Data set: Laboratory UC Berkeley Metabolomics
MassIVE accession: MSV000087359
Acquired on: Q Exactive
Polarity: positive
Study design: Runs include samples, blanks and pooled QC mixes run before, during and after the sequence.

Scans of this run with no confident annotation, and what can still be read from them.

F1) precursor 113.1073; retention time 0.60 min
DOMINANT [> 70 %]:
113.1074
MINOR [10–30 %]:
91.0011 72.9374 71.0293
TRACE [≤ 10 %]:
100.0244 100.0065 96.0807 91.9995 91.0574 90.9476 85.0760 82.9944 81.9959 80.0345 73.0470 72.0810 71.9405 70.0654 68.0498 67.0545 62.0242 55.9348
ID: Ion C6H13N2+, likely [M+H]+ of C6H12N2; structure open.

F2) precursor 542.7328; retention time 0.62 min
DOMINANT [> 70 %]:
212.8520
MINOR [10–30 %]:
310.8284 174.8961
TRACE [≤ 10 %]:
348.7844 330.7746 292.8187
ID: Likely inorganic or metal-containing ion. (p = 0.80)

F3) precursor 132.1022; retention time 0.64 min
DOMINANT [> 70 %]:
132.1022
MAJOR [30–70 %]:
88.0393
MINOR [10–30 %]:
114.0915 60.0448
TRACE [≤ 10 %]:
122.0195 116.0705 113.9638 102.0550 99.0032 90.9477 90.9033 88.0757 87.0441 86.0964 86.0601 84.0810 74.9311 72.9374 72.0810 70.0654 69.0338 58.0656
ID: Ion C6H14NO2+, likely [M+H]+ of C6H13NO2; structure open. (p = 0.80).
Annotated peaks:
58.0656 C3H8N+ loss of C3H6O2
60.0448 C2H6NO+ loss of C4H8O
70.0654 C4H8N+ loss of C2H6O2
72.0810 C4H10N+ loss of C2H4O2
86.0601 C4H8NO+ loss of C2H6O
86.0964 C5H12N+ loss of CH2O2
87.0441 C4H7O2+ loss of C2H7N
88.0393 C3H6NO2+ loss of C3H8
88.0757 C4H10NO+ loss of C2H4O
102.0550 C4H8NO2+ loss of C2H6
114.0915 C6H12NO+ loss of H2O
132.1022 C6H14NO2+ precursor

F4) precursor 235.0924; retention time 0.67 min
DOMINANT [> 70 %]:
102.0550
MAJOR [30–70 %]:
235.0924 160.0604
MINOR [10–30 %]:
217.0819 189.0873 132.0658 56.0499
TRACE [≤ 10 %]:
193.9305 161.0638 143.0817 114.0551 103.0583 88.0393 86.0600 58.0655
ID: Likely Ethylenediaminetriacetic acid, O=C(O)CNCCN(CC(=O)O)CC(=O)O (C8H14N2O6, [M+H]+). (p = 0.71).
Annotated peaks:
56.0499 C3H6N+ loss of C5H9NO6
102.0550 C4H8NO2+ (*CCNCC(=O)O)
132.0658 C5H10NO3+ loss of C3H5NO3
160.0604 C6H10NO4+ (*CCN(CC(=O)O)CC(=O)O)
189.0873 C7H13N2O4+ loss of CH2O2
217.0819 C8H13N2O5+ loss of H2O
235.0924 C8H15N2O6+ precursor
Ranked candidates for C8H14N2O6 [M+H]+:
Ethylenediaminetriacetic acid, O=C(O)CNCCN(CC(=O)O)CC(=O)O 71%
other 29%

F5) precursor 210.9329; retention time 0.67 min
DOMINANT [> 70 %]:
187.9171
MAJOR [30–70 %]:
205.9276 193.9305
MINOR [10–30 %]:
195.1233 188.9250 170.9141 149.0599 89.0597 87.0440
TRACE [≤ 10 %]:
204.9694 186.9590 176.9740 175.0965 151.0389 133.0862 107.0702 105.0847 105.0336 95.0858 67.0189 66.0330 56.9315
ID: Likely inorganic or metal-containing ion. This scan alone may not settle the call. (p = 0.78)

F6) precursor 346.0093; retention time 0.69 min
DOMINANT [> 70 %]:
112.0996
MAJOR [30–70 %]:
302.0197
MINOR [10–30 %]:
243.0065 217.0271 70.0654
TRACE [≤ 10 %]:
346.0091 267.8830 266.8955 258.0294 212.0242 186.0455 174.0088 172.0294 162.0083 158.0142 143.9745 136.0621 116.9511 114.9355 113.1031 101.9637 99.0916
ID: Neutral losses: CO2 to 302.0197. Small ions: 99.0916 C5H11N2+, 70.0654 C4H8N+.

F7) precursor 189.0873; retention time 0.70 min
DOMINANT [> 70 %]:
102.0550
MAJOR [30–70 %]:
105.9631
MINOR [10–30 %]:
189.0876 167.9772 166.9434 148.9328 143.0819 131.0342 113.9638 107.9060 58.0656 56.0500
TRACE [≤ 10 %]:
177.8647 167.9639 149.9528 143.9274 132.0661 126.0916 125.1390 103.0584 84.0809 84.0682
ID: Ion formula probably C7H13N2O4+. May be an in-source fragment. (p = 0.51).
Annotated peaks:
56.0500 C3H6N+ loss of C4H7NO4
58.0656 C3H8N+ loss of C4H5NO4
84.0809 C5H10N+ loss of C2H3NO4
102.0550 C4H8NO2+ loss of C3H5NO2
131.0342 C5H7O4+ loss of C2H6N2
132.0661 C5H10NO3+ loss of C2H3NO
143.0819 C6H11N2O2+ loss of CH2O2
189.0876 C7H13N2O4+ precursor

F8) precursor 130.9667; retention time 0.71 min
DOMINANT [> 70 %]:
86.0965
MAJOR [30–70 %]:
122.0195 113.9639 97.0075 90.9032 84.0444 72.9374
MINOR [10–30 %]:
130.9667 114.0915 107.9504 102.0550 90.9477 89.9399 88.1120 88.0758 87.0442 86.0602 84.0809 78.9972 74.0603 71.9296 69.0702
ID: Likely iron adduct ion: FeC2H5NO2+. This scan alone may not settle the call. (p = 0.95)

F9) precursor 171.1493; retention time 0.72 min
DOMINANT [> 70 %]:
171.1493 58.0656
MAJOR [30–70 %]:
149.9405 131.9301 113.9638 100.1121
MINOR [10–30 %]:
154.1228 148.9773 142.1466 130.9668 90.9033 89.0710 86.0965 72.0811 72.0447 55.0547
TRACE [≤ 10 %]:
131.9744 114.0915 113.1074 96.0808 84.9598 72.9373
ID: Ion C9H19N2O+, likely [M+H]+ of C9H18N2O; structure open. (p = 0.75).
Annotated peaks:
55.0547 C4H7+ loss of C5H12N2O
58.0656 C3H8N+ loss of C6H11NO
72.0447 C3H6NO+ loss of C6H13N
72.0811 C4H10N+ loss of C5H9NO
86.0965 C5H12N+ loss of C4H7NO
89.0710 C3H9N2O+ loss of C6H10
96.0808 C6H10N+ loss of C3H9NO
100.1121 C6H14N+ loss of C3H5NO
113.1074 C6H13N2+ loss of C3H6O
114.0915 C6H12NO+ loss of C3H7N
154.1228 C9H16NO+ loss of NH3
171.1493 C9H19N2O+ precursor

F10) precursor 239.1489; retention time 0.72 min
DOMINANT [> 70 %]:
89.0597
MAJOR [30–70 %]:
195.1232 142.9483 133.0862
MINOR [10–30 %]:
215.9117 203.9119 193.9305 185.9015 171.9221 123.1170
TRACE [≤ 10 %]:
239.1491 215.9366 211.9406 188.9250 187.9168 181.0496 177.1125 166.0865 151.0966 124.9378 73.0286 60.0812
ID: Likely pentaethylene glycol, OCCOCCOCCOCCOCCO (C10H22O6, [M+H]+). Likely class: Organooxygen compounds. (p = 0.75).
Annotated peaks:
73.0286 C3H5O2+ loss of C7H18O4
89.0597 C4H9O2+ (*CCOCCO)
123.1170 C9H15+ loss of CH8O6
133.0862 C6H13O3+ (*CCOCCOCCO)
151.0966 C6H15O4+ (*OCCOCCOCCO)
177.1125 C8H17O4+ (*CCOCCOCCOCCO)
195.1232 C8H19O5+ loss of C2H4O
239.1491 C10H23O6+ precursor
Ranked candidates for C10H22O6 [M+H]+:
pentaethylene glycol, OCCOCCOCCOCCOCCO 75%
other 25%

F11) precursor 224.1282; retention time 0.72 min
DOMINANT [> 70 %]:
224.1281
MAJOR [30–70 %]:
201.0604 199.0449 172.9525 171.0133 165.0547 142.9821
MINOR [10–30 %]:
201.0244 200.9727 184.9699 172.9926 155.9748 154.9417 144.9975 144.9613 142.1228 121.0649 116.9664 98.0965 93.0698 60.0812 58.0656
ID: Ion formula probably C12H18NO3+. This scan alone may not settle the call. Much of the strong signal is not assigned to this ion.

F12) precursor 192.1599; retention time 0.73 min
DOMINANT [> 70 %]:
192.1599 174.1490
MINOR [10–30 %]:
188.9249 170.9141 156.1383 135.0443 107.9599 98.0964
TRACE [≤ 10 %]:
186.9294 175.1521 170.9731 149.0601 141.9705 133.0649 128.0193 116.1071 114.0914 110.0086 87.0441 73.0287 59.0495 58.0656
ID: Tentatively Triisopropanolamine, CC(O)CN(CC(C)O)CC(C)O (C9H21NO3, [M+H]+). (p = 0.61).
Annotated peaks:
58.0656 C3H8N+ loss of C6H14O3
59.0495 C3H7O+ loss of C6H15NO2
73.0287 C3H5O2+ loss of C6H17NO
87.0441 C4H7O2+ loss of C5H15NO
98.0964 C6H12N+ loss of C3H10O3
114.0914 C6H12NO+ loss of C3H10O2
116.1071 C6H14NO+ loss of C3H8O2
156.1383 C9H18NO+ loss of 2 H2O
174.1490 C9H20NO2+ loss of H2O
192.1599 C9H22NO3+ precursor
Ranked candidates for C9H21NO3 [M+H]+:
Triisopropanolamine, CC(O)CN(CC(C)O)CC(C)O 61%
other 39%

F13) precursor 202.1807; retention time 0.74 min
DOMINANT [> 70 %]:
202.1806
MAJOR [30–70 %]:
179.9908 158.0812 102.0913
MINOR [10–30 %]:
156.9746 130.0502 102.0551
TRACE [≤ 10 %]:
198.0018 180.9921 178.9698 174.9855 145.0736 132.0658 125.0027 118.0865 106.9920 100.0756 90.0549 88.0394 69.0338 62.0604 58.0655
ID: Ion formula probably C11H24NO2+. This scan alone may not settle the call.

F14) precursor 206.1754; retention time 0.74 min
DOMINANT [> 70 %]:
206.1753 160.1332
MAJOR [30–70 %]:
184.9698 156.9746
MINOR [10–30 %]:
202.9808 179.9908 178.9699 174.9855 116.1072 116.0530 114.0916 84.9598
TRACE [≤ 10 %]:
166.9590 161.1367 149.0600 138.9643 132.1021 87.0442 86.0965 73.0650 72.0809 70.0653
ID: Ion formula probably C10H24NO3+. Much of the strong signal is not assigned to this ion.

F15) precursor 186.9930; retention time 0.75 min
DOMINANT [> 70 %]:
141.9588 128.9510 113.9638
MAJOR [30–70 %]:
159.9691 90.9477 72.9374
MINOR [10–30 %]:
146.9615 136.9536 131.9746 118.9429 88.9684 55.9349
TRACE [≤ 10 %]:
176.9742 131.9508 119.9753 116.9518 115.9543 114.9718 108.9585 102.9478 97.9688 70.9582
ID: Likely inorganic or metal-containing ion. (p = 0.80)

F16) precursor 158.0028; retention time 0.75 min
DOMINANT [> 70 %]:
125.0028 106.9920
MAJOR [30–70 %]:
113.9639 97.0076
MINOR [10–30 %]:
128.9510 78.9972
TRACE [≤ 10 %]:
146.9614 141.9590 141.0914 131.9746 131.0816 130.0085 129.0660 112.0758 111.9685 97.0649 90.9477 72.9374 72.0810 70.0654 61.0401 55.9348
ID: Unassigned.

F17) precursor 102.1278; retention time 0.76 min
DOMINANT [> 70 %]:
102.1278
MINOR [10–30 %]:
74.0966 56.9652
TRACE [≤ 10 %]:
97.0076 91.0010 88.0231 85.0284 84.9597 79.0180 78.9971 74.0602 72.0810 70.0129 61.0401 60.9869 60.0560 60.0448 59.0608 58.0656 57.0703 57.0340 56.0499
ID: Tentatively Triethylamine, CCN(CC)CC (C6H15N, [M+H]+).

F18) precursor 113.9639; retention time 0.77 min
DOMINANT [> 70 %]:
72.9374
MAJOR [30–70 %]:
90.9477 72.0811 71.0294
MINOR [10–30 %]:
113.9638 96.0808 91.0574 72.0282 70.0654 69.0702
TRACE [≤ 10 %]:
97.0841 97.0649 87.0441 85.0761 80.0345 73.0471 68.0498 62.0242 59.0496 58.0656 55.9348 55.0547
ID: Likely iron adduct ion: FeC2H4NO+. This scan alone may not settle the call. (p = 0.95)

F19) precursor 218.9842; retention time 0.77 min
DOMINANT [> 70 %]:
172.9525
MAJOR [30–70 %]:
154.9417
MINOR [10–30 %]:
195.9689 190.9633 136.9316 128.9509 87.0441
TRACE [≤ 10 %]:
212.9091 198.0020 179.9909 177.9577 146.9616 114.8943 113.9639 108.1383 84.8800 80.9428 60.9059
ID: Likely inorganic or metal-containing ion. (p = 0.80)

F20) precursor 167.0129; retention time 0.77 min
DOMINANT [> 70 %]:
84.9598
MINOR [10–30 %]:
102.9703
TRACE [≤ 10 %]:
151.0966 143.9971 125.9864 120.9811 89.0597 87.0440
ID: Likely inorganic or metal-containing ion. (p = 0.80)

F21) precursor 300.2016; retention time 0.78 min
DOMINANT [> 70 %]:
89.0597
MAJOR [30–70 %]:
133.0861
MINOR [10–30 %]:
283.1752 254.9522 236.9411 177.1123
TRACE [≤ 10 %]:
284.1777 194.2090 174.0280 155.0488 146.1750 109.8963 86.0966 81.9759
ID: Likely Hexaethylene glycol, OCCOCCOCCOCCOCCOCCO (C12H26O7, [M+NH4]+). This scan alone may not settle the call. (p = 0.90).
Annotated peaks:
89.0597 C4H9O2+ (*CCOCCO)
133.0861 C6H13O3+ (*CCOCCOCCO)
283.1752 C12H27O7+ loss of NH3
Ranked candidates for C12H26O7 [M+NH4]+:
Hexaethylene glycol, OCCOCCOCCOCCOCCOCCO 90%
other 10%

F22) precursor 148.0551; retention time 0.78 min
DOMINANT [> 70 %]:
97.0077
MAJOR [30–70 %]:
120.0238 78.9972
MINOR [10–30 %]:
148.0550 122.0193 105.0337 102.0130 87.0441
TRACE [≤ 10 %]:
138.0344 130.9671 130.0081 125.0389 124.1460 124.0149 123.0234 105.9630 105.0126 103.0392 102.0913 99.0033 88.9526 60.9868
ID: Neutral losses: C2H4 to 120.0238, C2H6O to 102.0130. Small ions: 87.0441 C4H7O2+.
